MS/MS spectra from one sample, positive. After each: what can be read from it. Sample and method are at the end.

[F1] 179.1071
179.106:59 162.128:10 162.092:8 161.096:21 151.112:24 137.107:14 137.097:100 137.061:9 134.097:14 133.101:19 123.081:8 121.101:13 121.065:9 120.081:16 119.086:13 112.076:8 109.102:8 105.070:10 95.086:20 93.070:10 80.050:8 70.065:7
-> Ranked ion formulas (unconfirmed): C11H15O2+ (66% of fragment height). If C11H15O2+: fragments: 161.096 C11H13O+, 151.112 C10H15O+, 137.097 C9H13O+, 137.061 C8H9O2+, 133.101 C10H13+, 121.101 C9H13+, 121.065 C8H9O+, 119.086 C9H11+, 109.102 C8H13+, 105.070 C8H9+, 95.086 C7H11+, 93.070 C7H9+. Neutral losses: H2O to 161.096, CO to 151.112, C2H2O to 137.097, CH2O2 to 133.101. RT = 168 s

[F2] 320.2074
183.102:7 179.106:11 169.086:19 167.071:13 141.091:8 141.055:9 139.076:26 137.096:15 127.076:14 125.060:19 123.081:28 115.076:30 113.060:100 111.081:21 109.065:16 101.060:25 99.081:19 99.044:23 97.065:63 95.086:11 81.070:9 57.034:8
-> C15H30NO6+; most likely C15H26O6 as [M+NH4]+. No structure assigned. RT = 165 s.
Annotated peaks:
- 57.034 C3H5O+
- 81.070 C6H9+
- 95.086 C7H11+
- 97.065 C6H9O+
- 99.044 C5H7O2+
- 99.081 C6H11O+
- 101.060 C5H9O2+
- 109.065 C7H9O+
- 111.081 C7H11O+
- 113.060 C6H9O2+
- 115.076 C6H11O2+
- 125.060 C7H9O2+
- 127.076 C7H11O2+
- 137.096 C9H13O+
- 139.076 C8H11O2+
- 141.055 C7H9O3+
- 141.091 C8H13O2+
- 167.071 C9H11O3+
- 169.086 C9H13O3+

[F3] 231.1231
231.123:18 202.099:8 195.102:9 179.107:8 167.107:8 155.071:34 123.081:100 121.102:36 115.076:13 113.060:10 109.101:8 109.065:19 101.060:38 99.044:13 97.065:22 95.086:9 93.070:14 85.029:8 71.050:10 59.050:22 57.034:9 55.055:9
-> Ion formula probably C11H19O5+. RT = 157 s.
Annotated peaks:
- 55.055 C4H7+
- 57.034 C3H5O+
- 59.050 C3H7O+
- 71.050 C4H7O+
- 85.029 C4H5O2+
- 93.070 C7H9+
- 95.086 C7H11+
- 97.065 C6H9O+
- 99.044 C5H7O2+
- 101.060 C5H9O2+
- 109.065 C7H9O+
- 109.101 C8H13+
- 113.060 C6H9O2+
- 115.076 C6H11O2+
- 121.102 C9H13+
- 155.071 C8H11O3+ (loss of C3H8O2)
- 167.107 C10H15O2+ (loss of CH2O2 + H2O)
- 195.102 C11H15O3+ (loss of 2 H2O)
- 231.123 precursor

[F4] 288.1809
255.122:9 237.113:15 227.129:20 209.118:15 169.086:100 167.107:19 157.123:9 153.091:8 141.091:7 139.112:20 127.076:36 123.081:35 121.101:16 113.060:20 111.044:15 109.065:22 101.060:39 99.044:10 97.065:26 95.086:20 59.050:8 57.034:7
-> C14H26NO5+; most likely C14H22O5 as [M+NH4]+. No structure assigned. RT = 169 s.
Annotated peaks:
- 57.034 C3H5O+
- 59.050 C3H7O+
- 95.086 C7H11+
- 97.065 C6H9O+
- 99.044 C5H7O2+
- 101.060 C5H9O2+
- 109.065 C7H9O+
- 111.044 C6H7O2+
- 113.060 C6H9O2+
- 121.101 C9H13+
- 127.076 C7H11O2+
- 139.112 C9H15O+
- 141.091 C8H13O2+
- 153.091 C9H13O2+
- 157.123 C9H17O2+
- 167.107 C10H15O2+
- 169.086 C9H13O3+
- 209.118 C12H17O3+ (loss of C2H9NO2)
- 227.129 C12H19O4+ (loss of C2H7NO)

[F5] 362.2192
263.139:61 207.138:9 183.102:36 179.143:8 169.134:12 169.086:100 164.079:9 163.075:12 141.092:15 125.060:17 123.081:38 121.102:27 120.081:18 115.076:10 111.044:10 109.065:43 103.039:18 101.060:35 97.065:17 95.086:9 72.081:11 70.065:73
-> Ion formula probably C17H32NO7+. RT = 155 s.
Annotated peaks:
- 95.086 C7H11+
- 97.065 C6H9O+
- 101.060 C5H9O2+
- 103.039 C4H7O3+
- 109.065 C7H9O+
- 111.044 C6H7O2+
- 115.076 C6H11O2+
- 121.102 C9H13+
- 125.060 C7H9O2+
- 141.092 C8H13O2+
- 163.075 C10H11O2+
- 169.086 C9H13O3+
- 179.143 C12H19O+
- 183.102 C10H15O3+

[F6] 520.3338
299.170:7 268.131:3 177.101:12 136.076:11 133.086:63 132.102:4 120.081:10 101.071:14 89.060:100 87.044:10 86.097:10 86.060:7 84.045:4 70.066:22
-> Ion formula probably C22H50NO12+. Class: Organooxygen compounds. RT = 162 s.
Annotated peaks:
- 87.044 C4H7O2+
- 89.060 C4H9O2+
- 133.086 C6H13O3+
- 299.170 C12H27O8+

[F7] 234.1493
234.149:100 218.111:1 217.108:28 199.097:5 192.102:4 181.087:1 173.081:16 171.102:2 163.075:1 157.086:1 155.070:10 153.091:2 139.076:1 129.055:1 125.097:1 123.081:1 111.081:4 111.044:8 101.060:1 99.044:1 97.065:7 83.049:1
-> Ion formula probably C14H20NO2+. Another ion of the same compound would help confirm this. RT = 161 s

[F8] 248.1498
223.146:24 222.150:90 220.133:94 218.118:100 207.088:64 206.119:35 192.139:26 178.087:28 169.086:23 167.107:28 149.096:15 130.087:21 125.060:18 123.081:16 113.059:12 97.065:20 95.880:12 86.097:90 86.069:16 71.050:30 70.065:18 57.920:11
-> Ion formula probably C11H22NO5+. A better scan would help confirm this. Much of the strong signal is not assigned to this ion. RT = 160 s

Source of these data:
Organism: Homo sapiens
Acquired on: Q Exactive
Preparation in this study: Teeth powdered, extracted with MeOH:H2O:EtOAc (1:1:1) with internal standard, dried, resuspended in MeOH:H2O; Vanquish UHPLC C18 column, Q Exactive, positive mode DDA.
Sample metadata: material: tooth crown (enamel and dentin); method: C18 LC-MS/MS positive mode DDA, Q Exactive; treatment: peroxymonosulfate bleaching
Data set: phase 3 300 human teeth samples
Keywords: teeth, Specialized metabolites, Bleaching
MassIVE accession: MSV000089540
